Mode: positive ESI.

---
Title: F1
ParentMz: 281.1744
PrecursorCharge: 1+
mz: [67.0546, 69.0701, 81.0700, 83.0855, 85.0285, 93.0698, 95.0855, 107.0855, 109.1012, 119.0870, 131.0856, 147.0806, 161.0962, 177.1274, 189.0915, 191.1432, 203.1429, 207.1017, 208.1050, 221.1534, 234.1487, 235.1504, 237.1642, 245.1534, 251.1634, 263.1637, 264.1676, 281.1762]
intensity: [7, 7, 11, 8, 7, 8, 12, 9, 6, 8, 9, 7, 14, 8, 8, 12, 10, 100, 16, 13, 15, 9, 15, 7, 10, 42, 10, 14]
ann: ["C5H7+", "C5H9+", "C6H9+", "C6H11+ (C10H14O4 lost)", "C4H5O2+ (C12H20O2 lost)", "C7H9+ (C9H16O4 lost)", "C7H11+ (C9H14O4 lost)", "C8H11+ (C8H14O4 lost)", "C8H13+ (C8H12O4 lost)", null, "C10H11+ (C6H14O4 lost)", "C10H11O+ (C6H14O3 lost)", "C11H13O+ (C5H12O3 lost)", "C12H17O+ (C4H8O3 lost)", null, "C13H19O+ (C3H6O3 lost)", "C14H19O+ (C2H6O3 lost)", "C12H15O3+ (C4H10O lost)", null, "C14H21O2+ (C2H4O2 lost)", null, null, null, "C16H21O2+ (2 H2O lost)", "C15H23O3+ (CH2O lost)", "C16H23O3+ (H2O lost)", null, "C16H25O4+ precursor"]
Interpretation: Likely formula C16H24O4 ([M+H]+, ion C16H25O4+). Confidence 0.74. Retention time: 3.5 min.

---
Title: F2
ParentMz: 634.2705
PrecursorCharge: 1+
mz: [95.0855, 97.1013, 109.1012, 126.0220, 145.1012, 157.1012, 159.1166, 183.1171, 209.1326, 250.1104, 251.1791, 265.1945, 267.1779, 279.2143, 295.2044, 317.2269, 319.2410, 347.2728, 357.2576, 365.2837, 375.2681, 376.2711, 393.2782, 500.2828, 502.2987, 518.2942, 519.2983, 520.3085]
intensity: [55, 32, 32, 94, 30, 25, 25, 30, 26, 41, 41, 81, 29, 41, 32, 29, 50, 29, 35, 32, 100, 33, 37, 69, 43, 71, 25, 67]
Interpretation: Fragments with one fitting formula: 159.1166 C12H15+, 157.1012 C12H13+, 145.1012 C11H13+, 109.1012 C8H13+, 97.1013 C7H13+, 95.0855 C7H11+. No confident formula. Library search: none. Retention time: 3.6 min.

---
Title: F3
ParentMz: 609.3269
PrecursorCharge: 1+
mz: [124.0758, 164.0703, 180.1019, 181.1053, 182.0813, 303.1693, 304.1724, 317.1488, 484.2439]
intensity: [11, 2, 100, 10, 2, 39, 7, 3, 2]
ann: ["C7H10NO+", null, "C10H14NO2+", null, null, "C17H23N2O3+", null, null, null]
Interpretation: Ion formula probably C33H45N4O7+. Confidence 0.87. Retention time: 3.6 min.

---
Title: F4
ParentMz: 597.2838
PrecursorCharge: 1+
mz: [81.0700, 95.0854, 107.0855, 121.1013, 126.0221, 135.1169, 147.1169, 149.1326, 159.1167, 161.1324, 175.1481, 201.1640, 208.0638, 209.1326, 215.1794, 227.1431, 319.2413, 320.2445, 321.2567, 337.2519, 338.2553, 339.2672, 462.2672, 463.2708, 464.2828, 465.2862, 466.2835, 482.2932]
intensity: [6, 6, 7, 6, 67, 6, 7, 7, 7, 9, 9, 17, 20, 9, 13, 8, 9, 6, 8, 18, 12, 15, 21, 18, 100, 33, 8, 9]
ann: ["C6H9+", "C7H11+", "C8H11+", null, "C2H8NO3S+", "C10H15+", "C11H15+", "C11H17+", "C12H15+", "C12H17+", "C13H19+", "C15H21+", "C7H14NO4S+", null, "C16H23+", "C16H19O+", null, null, null, null, "C16H36NO6+", "C24H35O+", null, "C23H43O7S+ (C3H6N2O2S lost)", "C22H42NO9+ (C4H7NS2 lost)", null, null, null]
Interpretation: [M+NH4]+ of C26H45NO9S2; a weak lead is Taurochenodeoxycholic acid 3-sulfate, CC(CCC(=O)NCCS(=O)(=O)O)C1CCC2C3C(O)CC4CC(OS(=O)(=O)O)CCC4(C)C3CCC12C or something close to it. Confidence 0.58. Retention time: 3.6 min.
Structure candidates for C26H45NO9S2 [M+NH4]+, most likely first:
Taurochenodeoxycholic acid 3-sulfate, CC(CCC(=O)NCCS(=O)(=O)O)C1CCC2C3C(O)CC4CC(OS(=O)(=O)O)CCC4(C)C3CCC12C 0.18
Taurochenodeoxycholic acid 7-sulfate, CC(CCC(=O)NCCS(=O)(=O)O)C1CCC2C3C(OS(=O)(=O)O)CC4CC(O)CCC4(C)C3CCC12C 0.04
none of these 0.78

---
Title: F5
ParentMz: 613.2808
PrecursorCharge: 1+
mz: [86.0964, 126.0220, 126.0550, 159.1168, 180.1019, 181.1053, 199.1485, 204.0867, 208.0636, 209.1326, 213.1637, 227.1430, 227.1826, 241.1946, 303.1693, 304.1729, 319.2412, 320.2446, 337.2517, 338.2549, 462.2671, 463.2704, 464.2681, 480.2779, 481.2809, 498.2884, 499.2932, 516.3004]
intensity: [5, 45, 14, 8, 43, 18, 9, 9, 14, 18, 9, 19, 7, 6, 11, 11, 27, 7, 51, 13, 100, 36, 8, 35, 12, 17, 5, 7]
ann: ["C5H12N+", "C2H8NO3S+", "C6H8NO2+", "C12H15+", "C10H14NO2+", null, "C15H19+", null, "C7H14NO4S+", null, "C16H21+", "C16H19O+", "C14H27S+", "C18H25+", "C17H23N2O3+", "C18H26NOS+", null, null, null, null, "C22H40NO9+ (C4H9NOS2 lost)", null, "C22H42NO7S+ (C4H7NO3S lost)", null, null, "C23H48NO6S2+ (C3HNO4 lost)", null, "C26H46NO7S+ (H3NO3S lost)"]
Interpretation: [M+NH4]+ of C26H45NO10S2; a weak lead is 3-Sulfocholyltaurine, CC(CCC(=O)NCCS(=O)(=O)O)C1CCC2C3C(O)CC4CC(OS(=O)(=O)O)CCC4(C)C3CC(O)C12C or something close to it. Likely class: Steroids and steroid derivatives. Confidence 0.52. Retention time: 3.6 min.
Structure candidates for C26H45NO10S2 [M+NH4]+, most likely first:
3-Sulfocholyltaurine, CC(CCC(=O)NCCS(=O)(=O)O)C1CCC2C3C(O)CC4CC(OS(=O)(=O)O)CCC4(C)C3CC(O)C12C 0.28
CC(CCC(=O)NCCS(=O)(=O)O)C1CCC2C3C(OS(=O)(=O)O)CC4CC(O)CCC4(C)C3CC(O)C12C 0.14
CC(CCC(=O)NCCS(=O)(=O)O)C1CCC2C3C(O)CC4CC(O)CCC4(C)C3CC(OS(=O)(=O)O)C12C (in silico) 0.03
none of these 0.55

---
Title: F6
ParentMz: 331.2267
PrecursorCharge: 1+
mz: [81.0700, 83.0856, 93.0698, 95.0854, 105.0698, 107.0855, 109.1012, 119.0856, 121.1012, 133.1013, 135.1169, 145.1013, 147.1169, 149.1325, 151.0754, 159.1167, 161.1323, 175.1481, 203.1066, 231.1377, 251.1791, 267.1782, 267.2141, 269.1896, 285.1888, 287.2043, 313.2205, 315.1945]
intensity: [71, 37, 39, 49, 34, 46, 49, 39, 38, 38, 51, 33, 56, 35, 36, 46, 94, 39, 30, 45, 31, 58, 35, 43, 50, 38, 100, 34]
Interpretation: Fragments with one fitting formula: 161.1323 C12H17+, 159.1167 C12H15+, 149.1325 C11H17+, 147.1169 C11H15+, 145.1013 C11H13+, 135.1169 C10H15+, 119.0856 C9H11+, 109.1012 C8H13+, 107.0855 C8H11+, 105.0698 C8H9+, 95.0854 C7H11+, 93.0698 C7H9+, 83.0856 C6H11+, 81.0700 C6H9+. No confident formula. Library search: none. Retention time: 3.6 min.

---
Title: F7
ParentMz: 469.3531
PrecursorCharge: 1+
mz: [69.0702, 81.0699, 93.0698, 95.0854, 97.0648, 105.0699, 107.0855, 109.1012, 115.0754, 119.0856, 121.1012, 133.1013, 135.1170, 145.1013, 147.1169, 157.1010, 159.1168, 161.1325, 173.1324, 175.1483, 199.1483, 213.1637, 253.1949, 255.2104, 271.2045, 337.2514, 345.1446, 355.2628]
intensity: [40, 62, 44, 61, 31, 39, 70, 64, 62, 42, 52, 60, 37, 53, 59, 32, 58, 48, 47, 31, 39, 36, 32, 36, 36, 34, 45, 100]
ann: ["C5H9+", "C6H9+", "C7H9+", "C7H11+", "C6H9O+", "C8H9+", "C8H11+", "C8H13+", "C6H11O2+", "C9H11+", null, null, "C10H15+", "C11H13+", "C11H15+", "C12H13+", "C12H15+", "C12H17+", "C13H17+", "C13H19+", "C15H19+", "C16H21+", "C19H25+", "C19H27+", null, "C24H33O+ (C3H16O5 lost)", null, "C24H35O2+ (C3H14O4 lost)"]
Interpretation: Likely formula C27H48O6 ([M+H]+, ion C27H49O6+). Likely class: Steroids and steroid derivatives. This scan alone may not settle the call. Confidence 0.81. Retention time: 3.6 min.

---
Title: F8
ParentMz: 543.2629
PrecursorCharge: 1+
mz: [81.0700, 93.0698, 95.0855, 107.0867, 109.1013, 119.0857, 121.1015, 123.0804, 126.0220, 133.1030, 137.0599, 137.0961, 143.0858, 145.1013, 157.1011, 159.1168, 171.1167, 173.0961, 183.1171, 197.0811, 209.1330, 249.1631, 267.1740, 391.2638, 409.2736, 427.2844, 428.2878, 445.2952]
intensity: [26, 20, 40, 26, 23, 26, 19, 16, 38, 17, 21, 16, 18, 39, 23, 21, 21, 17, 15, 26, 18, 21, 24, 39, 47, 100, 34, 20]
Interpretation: Fragments with one fitting formula: 171.1167 C13H15+, 159.1168 C12H15+, 157.1011 C12H13+, 145.1013 C11H13+, 143.0858 C11H11+, 119.0857 C9H11+, 109.1013 C8H13+, 107.0867 C8H11+, 95.0855 C7H11+, 93.0698 C7H9+, 81.0700 C6H9+. No confident formula. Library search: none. Retention time: 3.6 min.

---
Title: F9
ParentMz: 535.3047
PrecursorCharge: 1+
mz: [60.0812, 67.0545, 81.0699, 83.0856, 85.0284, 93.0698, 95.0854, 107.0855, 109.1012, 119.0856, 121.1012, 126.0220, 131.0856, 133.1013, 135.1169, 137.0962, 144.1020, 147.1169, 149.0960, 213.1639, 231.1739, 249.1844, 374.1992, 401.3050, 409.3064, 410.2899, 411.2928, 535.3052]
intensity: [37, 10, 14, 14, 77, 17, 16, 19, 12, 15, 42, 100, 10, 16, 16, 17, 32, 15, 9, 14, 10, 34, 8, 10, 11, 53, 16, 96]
ann: ["C3H10N+", "C5H7+", "C6H9+", "C6H11+", "C4H5O2+", "C7H9+", "C7H11+", "C8H11+", "C8H13+", "C9H11+", null, "C2H8NO3S+", "C10H11+", null, "C10H15+", "C9H13O+", "C7H14NO2+", "C11H15+", "C10H13O+", "C16H21+", "C16H23O+", "C16H25O2+", "C18H32NO5S+ (C7H15NO3 lost)", null, "C23H41N2O4+ (C2H6O4S lost)", "C23H40NO5+ (C2H7NO3S lost)", null, "C25H47N2O8S+ precursor"]
Interpretation: Likely formula C25H46N2O8S ([M+H]+, ion C25H47N2O8S+). Confidence 0.83. Retention time: 3.6 min.
Structure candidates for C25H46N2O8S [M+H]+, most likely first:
C[N+](C)(C)CC(CC(=O)[O-])OC(=O)CCCCCCCC=CCCCCCC(=O)NCCS(=O)(=O)O (in silico) 0.18
none of these 0.82

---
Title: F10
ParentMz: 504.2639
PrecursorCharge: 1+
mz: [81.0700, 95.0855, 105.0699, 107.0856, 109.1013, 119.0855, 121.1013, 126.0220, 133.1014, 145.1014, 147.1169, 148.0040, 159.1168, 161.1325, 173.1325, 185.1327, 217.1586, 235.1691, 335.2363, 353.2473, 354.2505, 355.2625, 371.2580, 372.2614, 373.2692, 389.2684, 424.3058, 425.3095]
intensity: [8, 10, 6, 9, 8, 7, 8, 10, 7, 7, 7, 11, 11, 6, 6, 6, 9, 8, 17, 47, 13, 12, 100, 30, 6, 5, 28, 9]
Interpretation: Ion formula C24H42NO8S+; adduct and structure open. This scan alone may not settle the call. Retention time: 3.7 min.

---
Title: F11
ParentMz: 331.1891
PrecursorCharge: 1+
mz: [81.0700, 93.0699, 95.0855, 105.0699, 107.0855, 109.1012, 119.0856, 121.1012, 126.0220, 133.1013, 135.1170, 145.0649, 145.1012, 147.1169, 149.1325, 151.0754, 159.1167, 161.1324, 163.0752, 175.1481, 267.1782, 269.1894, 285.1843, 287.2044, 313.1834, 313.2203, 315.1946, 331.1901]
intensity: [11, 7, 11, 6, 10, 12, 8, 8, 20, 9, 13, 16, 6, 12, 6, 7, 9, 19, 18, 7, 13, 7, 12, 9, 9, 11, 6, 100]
ann: ["C6H9+", "C7H9+", "C7H11+", "C8H9+", "C8H11+", "C8H13+", "C9H11+", null, null, null, "C10H15+ (C10H12O4 lost)", "C10H9O+ (C10H18O3 lost)", "C11H13+ (C9H14O4 lost)", "C11H15+ (C9H12O4 lost)", "C11H17+ (C9H10O4 lost)", "C9H11O2+ (C11H16O2 lost)", "C12H15+ (C8H12O4 lost)", "C12H17+ (C8H10O4 lost)", "C10H11O2+ (C10H16O2 lost)", "C13H19+ (C7H8O4 lost)", null, "C19H25O+ (CH2O3 lost)", "C19H25O2+ (CH2O2 lost)", null, null, null, null, "C20H27O4+ precursor"]
Interpretation: Ion formula C20H27O4+; adduct and structure open. Confidence 0.99. Retention time: 3.7 min.

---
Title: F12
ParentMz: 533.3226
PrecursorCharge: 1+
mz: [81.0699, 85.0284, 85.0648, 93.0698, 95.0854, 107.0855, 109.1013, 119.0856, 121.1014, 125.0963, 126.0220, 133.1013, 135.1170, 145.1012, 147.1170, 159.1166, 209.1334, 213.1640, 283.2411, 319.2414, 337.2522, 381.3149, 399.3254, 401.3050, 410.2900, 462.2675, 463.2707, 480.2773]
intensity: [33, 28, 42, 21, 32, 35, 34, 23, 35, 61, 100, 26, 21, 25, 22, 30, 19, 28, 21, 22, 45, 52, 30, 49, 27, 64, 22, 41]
ann: ["C6H9+", "C4H5O2+", "C5H9O+", "C7H9+", "C7H11+", "C8H11+", "C8H13+", "C9H11+", null, "C8H13O+", "C2H8NO3S+", null, "C10H15+", "C11H13+", "C11H15+", "C12H15+", null, "C16H21+", "C21H31+", null, null, null, null, null, "C23H40NO5+ (C3H9NO2S lost)", "C26H40NO4S+ (H9NO3 lost)", null, "C26H42NO5S+ (2 H2O + NH3 lost)"]
Interpretation: [M+NH4]+ of C26H45NO7S; a weak lead is Taurocholic acid, CC(CCC(=O)NCCS(=O)(=O)O)C1CCC2C3C(O)CC4CC(O)CCC4(C)C3CC(O)C12C or something close to it. Likely class: Steroids and steroid derivatives. This scan alone may not settle the call. Confidence 0.70. Retention time: 3.7 min.
Structure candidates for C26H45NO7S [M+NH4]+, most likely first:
CC(CCC(=O)NCCS(=O)(=O)O)C1CCC2C3(O)CCC4CC(O)CCC4(C)C3CC(O)C12C 0.08
Taurocholic acid, CC(CCC(=O)NCCS(=O)(=O)O)C1CCC2C3C(O)CC4CC(O)CCC4(C)C3CC(O)C12C 0.08
none of these 0.84

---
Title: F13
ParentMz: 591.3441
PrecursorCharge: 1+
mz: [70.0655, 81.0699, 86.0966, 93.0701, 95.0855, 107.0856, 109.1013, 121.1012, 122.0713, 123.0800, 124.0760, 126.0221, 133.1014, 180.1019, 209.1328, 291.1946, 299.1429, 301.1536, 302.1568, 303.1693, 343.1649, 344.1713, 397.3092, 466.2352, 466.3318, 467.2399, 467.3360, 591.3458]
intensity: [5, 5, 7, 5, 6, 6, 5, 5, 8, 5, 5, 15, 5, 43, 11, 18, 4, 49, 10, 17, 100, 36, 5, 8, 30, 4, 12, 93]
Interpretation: Fragments with one fitting formula: 107.0856 C8H11+, 95.0855 C7H11+, 93.0701 C7H9+, 86.0966 C5H12N+, 81.0699 C6H9+, 70.0655 C4H8N+. No confident formula. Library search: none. Retention time: 3.7 min.

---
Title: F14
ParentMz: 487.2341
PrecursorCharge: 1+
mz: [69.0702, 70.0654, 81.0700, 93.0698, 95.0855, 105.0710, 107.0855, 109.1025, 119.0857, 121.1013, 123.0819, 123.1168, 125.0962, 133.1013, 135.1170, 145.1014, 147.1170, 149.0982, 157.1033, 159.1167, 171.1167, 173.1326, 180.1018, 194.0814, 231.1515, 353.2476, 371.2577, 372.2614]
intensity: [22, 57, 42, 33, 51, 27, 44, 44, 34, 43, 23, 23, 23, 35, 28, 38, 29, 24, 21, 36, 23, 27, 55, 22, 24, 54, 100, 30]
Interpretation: Fragments with one fitting formula: 173.1326 C13H17+, 171.1167 C13H15+, 159.1167 C12H15+, 147.1170 C11H15+, 145.1014 C11H13+, 135.1170 C10H15+, 123.1168 C9H15+, 119.0857 C9H11+, 107.0855 C8H11+, 105.0710 C8H9+, 95.0855 C7H11+, 93.0698 C7H9+, 81.0700 C6H9+, 70.0654 C4H8N+, 69.0702 C5H9+. No confident formula. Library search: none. Retention time: 3.7 min.

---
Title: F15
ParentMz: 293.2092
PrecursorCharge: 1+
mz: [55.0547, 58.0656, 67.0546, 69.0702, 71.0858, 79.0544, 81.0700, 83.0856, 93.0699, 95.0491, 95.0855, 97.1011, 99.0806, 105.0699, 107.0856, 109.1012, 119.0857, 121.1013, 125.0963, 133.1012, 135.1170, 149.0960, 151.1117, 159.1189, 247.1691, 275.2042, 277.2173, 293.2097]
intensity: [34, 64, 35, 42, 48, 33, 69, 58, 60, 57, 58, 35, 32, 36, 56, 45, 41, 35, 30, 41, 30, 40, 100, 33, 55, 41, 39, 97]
ann: ["C4H7+", null, "C5H7+", "C5H9+", "C5H11+", "C6H7+", "C6H9+", "C6H11+", "C7H9+", "C6H7O+ (C12H22O2 lost)", "C7H11+ (C11H18O3 lost)", "C7H13+ (C11H16O3 lost)", "C6H11O+ (C12H18O2 lost)", "C8H9+ (C10H20O3 lost)", "C8H11+ (C10H18O3 lost)", "C8H13+ (C10H16O3 lost)", "C9H11+ (C9H18O3 lost)", null, "C8H13O+ (C10H16O2 lost)", null, "C10H15+ (C8H14O3 lost)", "C10H13O+ (C8H16O2 lost)", "C10H15O+ (C8H14O2 lost)", null, "C16H23O2+ (C2H6O lost)", null, null, "C18H29O3+ precursor"]
Interpretation: Likely formula C18H28O3 ([M+H]+, ion C18H29O3+). Likely class: Fatty Acyls. Confidence 0.84. Retention time: 3.7 min.

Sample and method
Organism or sample type: Mus musculus
Acquired on: Q-Exactive
Preparation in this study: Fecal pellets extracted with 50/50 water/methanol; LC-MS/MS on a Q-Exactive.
Treatment: intermittent hypoxia (IHH)
Material: feces
Cage: 9
Dose: 4 weeks
Latitude and longitude as deposited: 32.84 N, 117.26 W
Medium: high-fat diet
Extract: 50/50 water/methanol
Setting: In chamber
Genotype: LDLR knockout
Time: collection 5
Data set: Mouse Fecal Metabolites
